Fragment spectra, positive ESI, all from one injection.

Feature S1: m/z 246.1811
246.1809:100 = C11H24N3O3+ (precursor)
140.0706:49
72.0811:44 = C4H10N+ (loss of C7H14N2O3)
84.0809:42 = C5H10N+ (loss of C6H14N2O3)
229.1546:38 = C11H21N2O3+ (loss of NH3)
114.0662:19 = C4H8N3O+ (loss of C7H16O2)
70.0655:18 = C4H8N+ (loss of C7H16N2O3)
112.1121:18 = C7H14N+ (loss of C4H10N2O3)
172.0968:15 = C8H14NO3+ (loss of C3H10N2)
146.1653:12 = C7H20N3+ (loss of C4H4O3)
229.1191:12
58.0656:11 = C3H8N+ (loss of C8H16N2O3)
129.1386:11 = C7H17N2+ (loss of C4H7NO3)
98.0601:11 = C5H8NO+ (loss of C6H16N2O2)
Result: Ion C11H24N3O3+, likely [M+H]+ of C11H23N3O3; structure open. Likely class: Carboxylic acids and derivatives. Confidence 0.95. Elutes at 0.3 min.
Candidates for C11H23N3O3 [M+H]+, with the chance of each: N8-succinylspermidine, NCCCNCCCCNC(=O)CCC(=O)O: 0.45; something else: 0.55

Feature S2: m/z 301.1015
224.0557:100 = C10H10NO5+ (loss of C2H7NO2)
70.0655:98 = C4H8N+
266.0656:87 = C12H12NO6+ (loss of H2O + NH3)
116.0706:66 = C5H10NO2+ (loss of C7H7NO5)
84.0809:62 = C5H10N+
215.1023:54 = C9H15N2O4+ (loss of C3H2O3)
196.0603:53 = C9H10NO4+ (loss of C3H7NO3)
241.0818:50 = C10H13N2O5+ (loss of C2H4O2)
248.0549:42 = C12H10NO5+ (loss of 2 H2O + NH3)
198.0760:41 = C9H12NO4+ (loss of C3H5NO3)
114.0664:35
115.0867:34 = C5H11N2O+ (loss of C7H6O6)
238.0704:32 = C11H12NO5+ (loss of CH5NO2)
81.0337:32 = C5H5O+
Result: Best ion formula, uncertain: C12H17N2O7+. Confidence 0.69. Elutes at 0.4 min.

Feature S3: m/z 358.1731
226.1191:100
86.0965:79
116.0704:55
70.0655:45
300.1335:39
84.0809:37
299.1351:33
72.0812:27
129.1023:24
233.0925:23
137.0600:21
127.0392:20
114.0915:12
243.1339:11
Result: Low-mass fragments fit 129.1023 C6H13N2O+, 127.0392 C6H7O3+, 116.0704 C5H10NO2+, 114.0915 C6H12NO+, 86.0965 C5H12N+, 84.0809 C5H10N+, 72.0812 C4H10N+, 70.0655 C4H8N+. Formula: undetermined. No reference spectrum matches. Elutes at 1.1 min.

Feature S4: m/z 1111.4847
190.1072:100
100.0757:65 = C5H10NO+
218.0655:42
110.0600:32 = C6H8NO+
126.0550:27 = C6H8NO2+
138.0550:24 = C7H8NO2+
286.0903:22
140.0704:18 = C7H10NO2+
158.0805:14 = C7H12NO3+
346.1143:9
260.0767:7
56.0500:7 = C3H6N+
200.0555:7 = C8H10NO5+
583.0035:6
Result: Best ion formula, uncertain: C44H72N12NaO20+. Another ion of the same compound would help confirm this. Confidence 0.67. Elutes at 1.7 min.

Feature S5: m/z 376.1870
70.0655:100 = C4H8N+
84.0809:64 = C5H10N+
376.1843:63 = C19H26N3O5+ (precursor)
86.0965:52 = C5H12N+
116.0706:40 = C5H10NO2+
120.0805:36 = C8H10N+
114.0664:34 = C4H8N3O+
72.0812:33 = C4H10N+
188.0705:28 = C11H10NO2+ (loss of C8H16N2O3)
279.1310:24
136.0758:22 = C8H10NO+
110.0714:18 = C5H8N3+
182.0792:17
130.0859:17 = C6H12NO2+
Result: Ion C19H26N3O5+, likely [M+H]+ of C19H25N3O5; structure open. Confidence 0.74. Elutes at 1.8 min.

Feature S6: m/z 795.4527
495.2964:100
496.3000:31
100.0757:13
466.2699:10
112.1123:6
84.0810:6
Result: Low-mass fragments fit 112.1123 C7H14N+, 84.0810 C5H10N+. Formula: undetermined. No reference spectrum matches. Elutes at 2.0 min.

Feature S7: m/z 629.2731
335.2361:100
478.2647:94
460.2518:83 = C22H38NO9+ (loss of C4H11NO2S2)
126.0222:70 = C2H8NO3S+
70.0654:59 = C4H8N+
86.0966:58 = C5H12N+
72.0810:56 = C4H10N+
496.2722:34
461.2545:33
317.2263:32
120.0811:30 = C8H10N+
336.2394:27
208.0637:26 = C7H14NO4S+
353.2462:25
Result: Best ion formula, uncertain: C26H49N2O11S2+. Confidence 0.62. Elutes at 2.7 min.

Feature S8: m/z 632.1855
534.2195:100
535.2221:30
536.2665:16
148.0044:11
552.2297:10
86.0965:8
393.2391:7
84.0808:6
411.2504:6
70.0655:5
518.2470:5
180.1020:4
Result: Low-mass fragments fit 86.0965 C5H12N+, 84.0808 C5H10N+, 70.0655 C4H8N+. Formula: undetermined. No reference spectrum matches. Elutes at 3.0 min.

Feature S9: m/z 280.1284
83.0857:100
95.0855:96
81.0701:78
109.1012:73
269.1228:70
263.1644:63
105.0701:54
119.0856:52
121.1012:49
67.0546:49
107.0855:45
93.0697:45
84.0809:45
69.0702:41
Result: Low-mass fragments fit 119.0856 C9H11+, 109.1012 C8H13+, 107.0855 C8H11+, 105.0701 C8H9+, 95.0855 C7H11+, 93.0697 C7H9+, 84.0809 C5H10N+, 83.0857 C6H11+, 81.0701 C6H9+, 69.0702 C5H9+, 67.0546 C5H7+. Candidate ion formulas, none certain: C13H18N3O4+ (85% of fragment height). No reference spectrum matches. Elutes at 3.2 min.

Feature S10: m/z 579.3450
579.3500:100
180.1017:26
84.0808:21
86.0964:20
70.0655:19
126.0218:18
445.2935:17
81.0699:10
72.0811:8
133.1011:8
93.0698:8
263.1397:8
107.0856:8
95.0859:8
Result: Low-mass fragments fit 107.0856 C8H11+, 95.0859 C7H11+, 93.0698 C7H9+, 86.0964 C5H12N+, 84.0808 C5H10N+, 81.0699 C6H9+, 72.0811 C4H10N+, 70.0655 C4H8N+. Formula: undetermined. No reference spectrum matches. Elutes at 3.3 min.

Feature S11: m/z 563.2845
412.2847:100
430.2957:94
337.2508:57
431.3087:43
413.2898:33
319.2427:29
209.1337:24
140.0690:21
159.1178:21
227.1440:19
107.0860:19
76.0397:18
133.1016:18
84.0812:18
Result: Low-mass fragments fit 107.0860 C8H11+, 84.0812 C5H10N+, 76.0397 C2H6NO2+. Formula: undetermined. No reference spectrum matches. Elutes at 3.4 min.

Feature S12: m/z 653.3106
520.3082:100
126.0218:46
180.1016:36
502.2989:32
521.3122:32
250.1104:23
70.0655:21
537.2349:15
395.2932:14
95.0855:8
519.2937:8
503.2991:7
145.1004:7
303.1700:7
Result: Low-mass fragments fit 145.1004 C11H13+, 95.0855 C7H11+, 70.0655 C4H8N+. Formula: undetermined. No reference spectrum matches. Elutes at 3.5 min.

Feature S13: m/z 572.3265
126.0219:100 = C2H8NO3S+
355.2639:61 = C24H35O2+
319.2408:49
159.1166:42 = C12H15+
236.0583:32 = C8H14NO5S+
500.2826:32 = C29H42NO4S+ (loss of H8O4)
411.2896:30 = C27H39O3+ (loss of C2H11NO5S)
473.3229:27
373.2736:27 = C24H37O3+ (loss of C5H13NO5S)
95.0858:25 = C7H11+
173.1327:23 = C13H17+
161.1324:23 = C12H17+
147.1165:23 = C11H15+
518.2949:22 = C29H44NO5S+ (loss of 3 H2O)
Result: Ion C29H50NO8S+, likely [M+H]+ of C29H49NO8S; structure open. Likely class: Steroids and steroid derivatives. Confidence 0.73. Elutes at 3.5 min.

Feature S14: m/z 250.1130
182.0494:100 = C6H8N5S+ (loss of C5H8)
250.1119:53 = C11H16N5S+ (precursor)
203.1430:18
194.0495:16 = C7H8N5S+ (loss of C4H8)
69.0702:15 = C5H9+ (loss of C6H7N5S)
183.0528:8
204.1367:7
95.0855:5 = C7H11+ (loss of C4H5N5S)
233.1538:5
Result: [M+H]+ of C11H15N5S; best candidate, uncertain: N-(3-methylbut-2-enyl)-2-methylsulfanyl-7H-purin-6-amine, CSc1nc(NCC=C(C)C)c2[nH]cnc2n1. Likely class: Imidazopyrimidines. Confidence 0.65. Elutes at 3.6 min.
Candidates for C11H15N5S [M+H]+, with the chance of each: N-(3-methylbut-2-enyl)-2-methylsulfanyl-7H-purin-6-amine, CSc1nc(NCC=C(C)C)c2[nH]cnc2n1: 0.65; something else: 0.35

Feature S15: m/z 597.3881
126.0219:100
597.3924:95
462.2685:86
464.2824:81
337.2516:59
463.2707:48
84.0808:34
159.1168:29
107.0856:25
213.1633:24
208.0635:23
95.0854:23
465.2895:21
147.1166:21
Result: Low-mass fragments fit 159.1168 C12H15+, 147.1166 C11H15+, 107.0856 C8H11+, 95.0854 C7H11+, 84.0808 C5H10N+. Formula: undetermined. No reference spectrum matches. Elutes at 3.8 min.

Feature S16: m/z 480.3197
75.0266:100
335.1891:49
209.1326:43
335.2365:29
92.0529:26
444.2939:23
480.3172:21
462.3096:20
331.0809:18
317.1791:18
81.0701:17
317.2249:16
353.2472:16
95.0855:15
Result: Precursor loses H2O to 462.3096. Low-mass fragments fit 95.0855 C7H11+, 81.0701 C6H9+. Formula: undetermined. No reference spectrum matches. Elutes at 4.2 min.

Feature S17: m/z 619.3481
315.1671:100
202.0838:99 = C10H13NNaO2+
494.3472:58
230.0424:28 = C10H9NNaO4+
85.0285:24 = C4H5O2+
316.1705:23
495.3501:22
203.0871:20
327.1677:19
148.0734:19 = C7H11NNaO+
123.0443:15 = C7H7O2+
314.1541:14 = C22H20NO+
313.1511:13
148.0031:11
Result: [M+Na]+ of C33H48N4O6; best candidate, uncertain: Stercobilinogen, CCC1C(=O)NC(Cc2[nH]c(Cc3[nH]c(CC4NC(=O)C(C)C4CC)c(C)c3CCC(=O)O)c(CCC(=O)O)c2C)C1C. This scan alone may not settle the call. Confidence 0.69. Elutes at 4.5 min.
Candidates for C33H48N4O6 [M+Na]+, with the chance of each: Stercobilinogen, CCC1C(=O)NC(Cc2[nH]c(Cc3[nH]c(CC4NC(=O)C(C)C4CC)c(C)c3CCC(=O)O)c(CCC(=O)O)c2C)C1C: 0.69; something else: 0.31

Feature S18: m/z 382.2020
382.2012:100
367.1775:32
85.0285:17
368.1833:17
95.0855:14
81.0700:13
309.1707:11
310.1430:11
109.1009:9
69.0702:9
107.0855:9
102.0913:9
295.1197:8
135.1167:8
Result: Low-mass fragments fit 135.1167 C10H15+, 109.1009 C8H13+, 107.0855 C8H11+, 95.0855 C7H11+, 85.0285 C4H5O2+, 81.0700 C6H9+, 69.0702 C5H9+. Formula: undetermined. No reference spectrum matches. Elutes at 4.8 min.

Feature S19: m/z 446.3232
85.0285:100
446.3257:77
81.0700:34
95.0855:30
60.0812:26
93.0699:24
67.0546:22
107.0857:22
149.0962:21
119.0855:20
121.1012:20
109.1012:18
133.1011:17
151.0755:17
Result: Low-mass fragments fit 149.0962 C10H13O+, 119.0855 C9H11+, 109.1012 C8H13+, 107.0857 C8H11+, 95.0855 C7H11+, 93.0699 C7H9+, 85.0285 C4H5O2+, 81.0700 C6H9+, 67.0546 C5H7+, 60.0812 C3H10N+. Formula: undetermined. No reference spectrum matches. Elutes at 5.1 min.

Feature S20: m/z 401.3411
115.0366:100
85.0285:86 = C4H5O2+
81.0701:79 = C6H9+
95.0854:75 = C7H11+
107.0858:62 = C8H11+
161.1322:52 = C12H17+
383.3340:51
119.0855:44 = C9H11+
121.1014:42
135.1163:42 = C10H15+
59.0609:42
109.1012:41 = C8H13+
147.1168:41 = C11H15+
69.0702:40 = C5H9+
Result: Ion formula C27H45O2+; adduct and structure open. Confidence 0.95. Elutes at 5.1 min.
Candidates for C27H44O2 [M+H]+, with the chance of each: 25-Hydroxytachysterol 3, CC1=C(C=CC2=CCCC3(C)C2CCC3C(C)CCCC(C)(C)O)CC(O)CC1: 0.15; cholesta-5,7-dien-3beta,25-diol, CC(CCCC(C)(C)O)C1CCC2C3=CC=C4CC(O)CCC4(C)C3CCC21C: 0.11; alfacalcidol, C=C1C(=CC=C2CCCC3(C)C2CCC3C(C)CCCC(C)C)CC(O)CC1O: 0.09; C=C1C(=CC=C2CCCC3(C)C2CCC3C(C)CCCC(C)(C)O)CCCC1O: 0.03; something else: 0.62

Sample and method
Species: Mus musculus
Acquired on: Q Exactive
Preparation in this study: C18 reversed-phase UHPLC with Thermo Q Exactive, positive polarity LC-MS/MS.
Study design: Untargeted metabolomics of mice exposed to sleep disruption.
Strain: C57BL/6N
Method: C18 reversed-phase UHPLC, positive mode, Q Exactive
Treatment: sleep disruption (group not specified)
Data set: ONR MouseStudy
MassIVE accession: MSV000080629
